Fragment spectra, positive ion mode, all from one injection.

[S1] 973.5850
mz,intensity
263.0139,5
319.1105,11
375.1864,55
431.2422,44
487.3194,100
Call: Best ion formula, uncertain: C58H87O8P2+. This scan alone may not settle the call. Observed at 962 s.

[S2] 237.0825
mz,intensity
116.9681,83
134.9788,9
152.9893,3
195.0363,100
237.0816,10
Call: Likely calcium adduct ion: CaC8H21O3S+. (p = 0.93). Observed at 983 s.

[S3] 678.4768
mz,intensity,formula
121.0649,17,C8H9O+
131.0701,6,C6H11O3+
133.0860,100,C6H13O3+
135.0805,2,
147.0807,12,C10H11O+
149.0955,8,C10H13O+
163.1114,4,C11H15O+
165.0913,18,C10H13O2+
175.0959,4,C8H15O4+
177.1123,23,C8H17O4+
191.1062,6,C12H15O2+
193.1219,3,
209.1174,9,C12H17O3+
211.1326,2,
221.1403,3,
235.1332,2,
247.2057,53,C17H27O+
273.2203,8,
289.2540,4,
291.2320,81,C19H31O2+
317.2463,4,
335.2558,2,
Call: Tentatively CCCCCCCCCc1ccc(OCCOCCOCCOCCOCCOCCOCCOCCOCCOCCO)cc1 or a related isomer (C35H64O11, [M+NH4]+). (p = 0.53). Observed at 934 s.
Ranked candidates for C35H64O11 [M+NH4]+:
- CCCCCCCCCc1ccc(OCCOCCOCCOCCOCCOCCOCCOCCOCCOCCO)cc1, p=0.34
- CC(C)CC(C)CC(C)c1ccc(OCCOCCOCCOCCOCCOCCOCCOCCOCCOCCO)cc1, p=0.06
- CCC(C)CCC(CC)c1ccc(OCCOCCOCCOCCOCCOCCOCCOCCOCCOCCO)cc1, p=0.06
- CCCCCCC(C)(C)c1ccc(OCCOCCOCCOCCOCCOCCOCCOCCOCCOCCO)cc1, p=0.04
- CC(C)CCCCCCc1ccc(OCCOCCOCCOCCOCCOCCOCCOCCOCCOCCO)cc1, p=0.03
- not listed, p=0.47

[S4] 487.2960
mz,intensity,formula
319.1098,19,C17H20O4P+
375.1727,100,C21H28O4P+
431.2350,15,C25H36O4P+
Call: Tentatively CC(C)(C)c1cc2c(c(C(C)(C)C)c1)OP(=O)(O)Oc1c(cc(C(C)(C)C)cc1C(C)(C)C)C2 (C29H43O4P, [M+H]+). (p = 0.54). Observed at 954 s.
Ranked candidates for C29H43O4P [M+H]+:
- CC(C)(C)c1cc2c(c(C(C)(C)C)c1)OP(=O)(O)Oc1c(cc(C(C)(C)C)cc1C(C)(C)C)C2, p=0.54
- CC(C)(C)c1ccc2c(C(C)(C)C)c1Cc1c(C(C)(C)C)ccc(c1C(C)(C)C)OP(=O)(O)O2, p=0.04
- COP1(=O)Oc2c(cc(C(C)(C)C)cc2C(C)(C)C)-c2cc(C(C)(C)C)cc(C(C)(C)C)c2O1, p=0.04
- CC(C)(C)c1cc2c(c(C(C)(C)C)c1)Cc1c(cc(C(C)(C)C)cc1C(C)(C)C)OP(=O)(O)O2, p=0.04
- not listed, p=0.34

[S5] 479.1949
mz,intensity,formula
117.0101,49,
127.0156,47,C2H8O4P+
147.0207,39,C5H8O3P+
159.0207,4,
165.0315,5,C5H10O4P+
172.9764,2,
179.0471,27,C6H12O4P+
188.9714,3,
195.0419,9,C6H12O5P+
206.9822,5,C2H9O7P2+
209.0577,22,C7H14O5P+
211.0521,9,C10H12O3P+
215.0837,3,
227.0682,12,
243.0183,25,C6H13O6P2+
267.1150,3,
273.0290,100,C7H15O7P2+
323.1776,11,C18H28O3P+
337.2742,4,
338.2772,12,
353.1879,18,C19H30O4P+
479.1949,17,precursor
Call: Likely formula C21H36O8P2 ([M+H]+, ion C21H37O8P2+). (p = 0.81). Observed at 997 s.
Ranked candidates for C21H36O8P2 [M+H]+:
- COP(=O)(OC)OCC1(CO)COP(Oc2ccc(C(C)(C)C)cc2C(C)(C)C)OC1 (in silico), p=0.13
- not listed, p=0.87

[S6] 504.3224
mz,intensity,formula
319.1097,7,C17H20O4P+
375.1725,100,C21H28O4P+
431.2346,69,C25H36O4P+
487.2978,20,C29H44O4P+
Call: Best ion formula, uncertain: C29H47NO4P+. (p = 0.59). Observed at 953 s.
Ranked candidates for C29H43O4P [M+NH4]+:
- CC(C)(C)c1cc2c(c(C(C)(C)C)c1)OP(=O)(O)Oc1c(cc(C(C)(C)C)cc1C(C)(C)C)C2, p=0.47
- not listed, p=0.53

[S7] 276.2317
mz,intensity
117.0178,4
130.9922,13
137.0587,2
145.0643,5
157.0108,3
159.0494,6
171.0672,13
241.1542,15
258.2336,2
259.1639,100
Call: Composition C18H30NO+; not identified further. This scan alone may not settle the call. Some main peaks are unassigned, so the spectrum may be mixed. Observed at 1005 s.

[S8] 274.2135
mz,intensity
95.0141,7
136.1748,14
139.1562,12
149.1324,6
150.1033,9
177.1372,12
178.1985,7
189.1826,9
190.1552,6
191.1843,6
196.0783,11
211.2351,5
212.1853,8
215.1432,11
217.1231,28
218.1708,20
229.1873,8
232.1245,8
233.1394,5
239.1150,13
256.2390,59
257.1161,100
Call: Composition C16H29NNaO+; not identified further. This ion alone may not settle the call. Some main peaks are unassigned, so the spectrum may be mixed. Observed at 1016 s.

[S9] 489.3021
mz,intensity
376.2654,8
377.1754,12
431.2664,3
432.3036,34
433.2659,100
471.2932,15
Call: Likely formula C29H43O4P ([M+H]+, ion C29H44O4P+). What was isolated is the M+2 isotope of that ion. (p = 0.80). Observed at 950 s.

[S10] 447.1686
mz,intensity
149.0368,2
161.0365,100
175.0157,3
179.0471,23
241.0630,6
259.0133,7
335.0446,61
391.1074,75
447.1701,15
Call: Mass differences fit C4H8 to 391.1074. Candidate ion formulas, none certain: C20H33O7P2+ (score 0.36, explains 100%). Observed at 929 s.

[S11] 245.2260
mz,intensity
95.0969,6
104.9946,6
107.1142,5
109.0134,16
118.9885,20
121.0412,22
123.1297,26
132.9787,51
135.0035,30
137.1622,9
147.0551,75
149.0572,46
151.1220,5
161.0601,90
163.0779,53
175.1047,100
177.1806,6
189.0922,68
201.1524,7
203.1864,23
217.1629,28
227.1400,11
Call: Composition C18H29+; not identified further. This scan alone may not settle the call. Some main peaks are unassigned, so the spectrum may be mixed. Observed at 991 s.

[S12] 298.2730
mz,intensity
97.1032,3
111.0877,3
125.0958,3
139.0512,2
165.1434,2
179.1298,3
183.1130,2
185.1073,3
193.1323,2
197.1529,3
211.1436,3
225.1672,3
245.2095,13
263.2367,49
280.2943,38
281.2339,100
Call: Best ion formula, uncertain: C18H36NO2+. Observed at 980 s.

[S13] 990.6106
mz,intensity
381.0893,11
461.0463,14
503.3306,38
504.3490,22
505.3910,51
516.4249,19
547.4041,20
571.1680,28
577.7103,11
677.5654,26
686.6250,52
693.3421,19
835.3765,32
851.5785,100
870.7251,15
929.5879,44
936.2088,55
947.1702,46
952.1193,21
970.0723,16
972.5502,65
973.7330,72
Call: Best ion formula, uncertain: C58H90NO8P2+. This ion alone may not settle the call. Observed at 970 s.

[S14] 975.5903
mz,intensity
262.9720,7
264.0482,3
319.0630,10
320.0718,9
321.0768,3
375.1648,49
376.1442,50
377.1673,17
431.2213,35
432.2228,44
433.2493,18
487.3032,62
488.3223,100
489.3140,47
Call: Best ion formula, uncertain: C58H87O8P2+. What was isolated is the M+2 isotope of that ion. (p = 0.72). Observed at 968 s.

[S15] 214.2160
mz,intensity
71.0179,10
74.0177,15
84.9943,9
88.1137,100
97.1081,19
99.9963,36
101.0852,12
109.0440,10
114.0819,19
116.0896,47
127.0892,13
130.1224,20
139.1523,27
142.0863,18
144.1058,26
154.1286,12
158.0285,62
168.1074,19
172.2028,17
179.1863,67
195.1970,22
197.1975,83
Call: Best ion formula, uncertain: C13H28NO+. This scan alone may not settle the call. Some main peaks are unassigned, so the spectrum may be mixed. Observed at 961 s.

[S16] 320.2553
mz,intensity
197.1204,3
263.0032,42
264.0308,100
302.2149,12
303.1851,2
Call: Composition C18H35NNaO2+; not identified further. This ion alone may not settle the call. Observed at 947 s.

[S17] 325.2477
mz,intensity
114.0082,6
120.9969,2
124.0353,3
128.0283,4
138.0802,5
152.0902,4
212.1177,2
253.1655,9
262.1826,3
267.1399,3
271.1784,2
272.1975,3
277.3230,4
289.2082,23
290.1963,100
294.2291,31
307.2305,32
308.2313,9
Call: Best ion formula, uncertain: C18H33N2O3+. This scan alone may not settle the call. Observed at 941 s.

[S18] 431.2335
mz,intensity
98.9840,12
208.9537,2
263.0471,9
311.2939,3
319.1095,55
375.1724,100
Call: Mass differences fit C4H8 to 375.1724. Candidate ion formulas, none certain: C25H36O4P+ (score 0.37, explains 78%). Observed at 923 s.

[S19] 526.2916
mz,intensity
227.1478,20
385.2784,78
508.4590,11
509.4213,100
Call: Composition C27H45NO7P+; not identified further. This scan alone may not settle the call. Some main peaks are unassigned, so the spectrum may be mixed. Observed at 951 s.

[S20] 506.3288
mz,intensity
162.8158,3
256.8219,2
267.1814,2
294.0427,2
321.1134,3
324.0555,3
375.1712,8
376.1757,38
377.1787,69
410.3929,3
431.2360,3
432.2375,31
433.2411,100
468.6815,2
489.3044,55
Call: Mass differences fit NH3 to 489.3044. Candidate ion formulas, none certain: C23H49NNaO9+ (score 0.11, explains 50%). Observed at 941 s.

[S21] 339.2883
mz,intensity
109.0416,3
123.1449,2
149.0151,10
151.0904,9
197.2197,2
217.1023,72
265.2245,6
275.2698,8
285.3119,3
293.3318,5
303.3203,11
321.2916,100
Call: Composition C21H39O3+; not identified further. This scan alone may not settle the call. Some main peaks are unassigned, so the spectrum may be mixed. Observed at 936 s.

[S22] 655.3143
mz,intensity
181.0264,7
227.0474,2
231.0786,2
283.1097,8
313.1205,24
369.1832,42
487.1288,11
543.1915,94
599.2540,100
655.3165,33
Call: Mass differences fit C4H8 to 599.2540. Candidate ion formulas, none certain: C40H44N2NaO5+ (score 0.19, explains 100%). Observed at 955 s.

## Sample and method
Source: Homo sapiens
Instrument: LTQ Orbitrap Velos
Method: lipidomics, positive mode
Material: Calu-3 2B4 cells
Time: 12 hours
Treatment: mock infection
Dataset: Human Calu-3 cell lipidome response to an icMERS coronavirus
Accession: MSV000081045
